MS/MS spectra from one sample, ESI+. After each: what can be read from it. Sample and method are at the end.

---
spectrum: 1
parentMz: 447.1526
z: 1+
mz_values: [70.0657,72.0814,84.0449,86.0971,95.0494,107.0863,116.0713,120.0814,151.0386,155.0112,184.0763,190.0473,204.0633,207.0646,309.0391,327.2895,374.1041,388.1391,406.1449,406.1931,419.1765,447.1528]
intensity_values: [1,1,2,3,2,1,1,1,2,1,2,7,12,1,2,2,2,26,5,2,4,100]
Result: Best ion formula, uncertain: C23H24N2NaO6+. Confidence 0.84. Eluted at 10.6 min.
Fragment ions: 70.0657 C4H8N+; 72.0814 C4H10N+; 84.0449 C4H6NO+; 86.0971 C5H12N+; 95.0494 C6H7O+; 107.0863 C8H11+; 116.0713 C5H10NO2+; 120.0814 C8H10N+; 151.0386 C8H7O3+; 184.0763 C12H10NO+; 190.0473 C8H9NNaO3+; 204.0633 C9H11NNaO3+; 374.1041 C22H16NO5+ (CH8NNaO lost); 388.1391 C21H21N2NaO4+•; 447.1528 C23H24N2NaO6+ (precursor)

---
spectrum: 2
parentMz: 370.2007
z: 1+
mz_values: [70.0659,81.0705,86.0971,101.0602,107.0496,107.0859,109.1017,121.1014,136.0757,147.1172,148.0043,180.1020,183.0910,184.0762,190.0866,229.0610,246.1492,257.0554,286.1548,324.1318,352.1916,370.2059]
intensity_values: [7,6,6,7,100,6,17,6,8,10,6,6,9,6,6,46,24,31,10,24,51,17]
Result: Best ion formula, uncertain: C22H28NO4+. Confidence 0.82. Eluted at 10.5 min.
Fragment ions: 70.0659 C4H8N+; 81.0705 C6H9+; 86.0971 C5H12N+; 101.0602 C5H9O2+; 107.0496 C7H7O+; 107.0859 C8H11+; 109.1017 C8H13+; 121.1014 C9H13+; 136.0757 C8H10NO+; 147.1172 C11H15+; 180.1020 C10H14NO2+; 184.0762 C12H10NO+; 190.0866 C11H12NO2+; 246.1492 C15H20NO2+; 352.1916 C22H26NO3+ (H2O lost); 370.2059 C22H28NO4+ (precursor)

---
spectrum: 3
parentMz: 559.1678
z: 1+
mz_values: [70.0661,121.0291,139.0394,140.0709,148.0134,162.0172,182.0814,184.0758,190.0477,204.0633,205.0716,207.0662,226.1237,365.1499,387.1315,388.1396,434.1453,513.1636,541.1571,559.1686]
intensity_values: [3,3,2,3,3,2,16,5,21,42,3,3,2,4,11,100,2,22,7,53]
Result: Mass differences fit CH2O2 to 513.1636. Ranked ion formulas (unconfirmed): C25H27N4O11+ (score 0.20, explains 94%). Eluted at 10.6 min.

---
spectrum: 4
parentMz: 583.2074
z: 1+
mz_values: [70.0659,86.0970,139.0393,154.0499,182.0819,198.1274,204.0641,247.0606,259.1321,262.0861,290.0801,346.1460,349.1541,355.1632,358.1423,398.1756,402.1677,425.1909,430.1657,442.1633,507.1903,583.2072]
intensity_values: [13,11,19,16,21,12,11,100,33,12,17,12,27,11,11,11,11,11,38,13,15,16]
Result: Small ions: 139.0393 C7H7O3+, 86.0970 C5H12N+, 70.0659 C4H8N+. Eluted at 10.5 min.

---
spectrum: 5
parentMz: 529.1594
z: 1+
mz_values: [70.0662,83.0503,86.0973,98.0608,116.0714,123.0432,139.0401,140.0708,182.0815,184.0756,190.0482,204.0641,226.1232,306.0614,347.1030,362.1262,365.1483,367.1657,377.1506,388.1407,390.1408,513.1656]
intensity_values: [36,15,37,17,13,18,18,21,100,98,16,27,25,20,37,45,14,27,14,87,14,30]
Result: Mass differences fit C2H8NO4P to 388.1407. Small ions: 140.0708 C7H10NO2+, 116.0714 C5H10NO2+, 98.0608 C5H8NO+. Eluted at 10.3 min.

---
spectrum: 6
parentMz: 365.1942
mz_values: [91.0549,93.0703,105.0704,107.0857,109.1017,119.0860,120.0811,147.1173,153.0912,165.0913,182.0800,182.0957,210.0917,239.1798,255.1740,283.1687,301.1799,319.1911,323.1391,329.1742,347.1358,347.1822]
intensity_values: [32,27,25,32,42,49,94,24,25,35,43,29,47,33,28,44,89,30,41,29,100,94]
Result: Mass differences fit 2 H2O to 329.1742, CH2O2 + H2O to 301.1799. Small ions: 147.1173 C11H15+, 120.0811 C8H10N+, 119.0860 C9H11+, 109.1017 C8H13+, 107.0857 C8H11+, 105.0704 C8H9+, 93.0703 C7H9+, 91.0549 C7H7+. Often a marker: 120.0811 (phenylalanine immonium), 91.0549 (benzyl or tropylium); isomers are possible. Eluted at 10.3 min.

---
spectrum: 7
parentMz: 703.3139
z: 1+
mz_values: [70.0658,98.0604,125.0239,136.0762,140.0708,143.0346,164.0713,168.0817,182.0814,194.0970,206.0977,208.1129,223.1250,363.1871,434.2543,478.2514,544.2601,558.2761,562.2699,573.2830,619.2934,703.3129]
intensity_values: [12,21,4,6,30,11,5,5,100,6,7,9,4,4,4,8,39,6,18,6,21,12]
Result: Ranked ion formulas (unconfirmed): C38H44FN4O8+ (score 0.84, explains 100%). If right, neutral C38H43FN4O8, [M+H]+. Assuming C38H44FN4O8+: peaks explained: 434.2543 C24H36NO6+, 223.1250 C12H16FN2O+, 194.0970 C14H12N+, 182.0814 C9H12NO3+, 140.0708 C7H10NO2+, 98.0604 C5H8NO+, 70.0658 C4H8N+. Eluted at 10.4 min.

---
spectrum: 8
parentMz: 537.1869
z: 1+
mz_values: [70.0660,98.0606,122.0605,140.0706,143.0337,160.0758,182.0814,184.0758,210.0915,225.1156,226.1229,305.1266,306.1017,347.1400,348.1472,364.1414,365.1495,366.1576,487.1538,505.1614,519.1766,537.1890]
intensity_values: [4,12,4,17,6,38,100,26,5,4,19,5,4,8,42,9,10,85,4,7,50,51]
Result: Mass differences fit H2O to 519.1766. Ranked ion formulas (unconfirmed): C28H29N2O9+ (score 0.66, explains 97%). If right, neutral C28H28N2O9, [M+H]+. Assuming C28H29N2O9+: fragment formulas: 519.1766 C28H27N2O8+, 505.1614 C27H25N2O8+, 365.1495 C21H21N2O4+, 364.1414 C18H22NO7+, 347.1400 C21H19N2O3+, 226.1229 C15H16NO+, 210.0915 C14H12NO+, 184.0758 C12H10NO+, 182.0814 C9H12NO3+, 160.0758 C10H10NO+, 143.0337 C6H7O4+, 140.0706 C7H10NO2+, 122.0605 C7H8NO+, 98.0606 C5H8NO+, 70.0660 C4H8N+. Eluted at 10.6 min.

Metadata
Instrument: Q Exactive
Run type: blank
Project: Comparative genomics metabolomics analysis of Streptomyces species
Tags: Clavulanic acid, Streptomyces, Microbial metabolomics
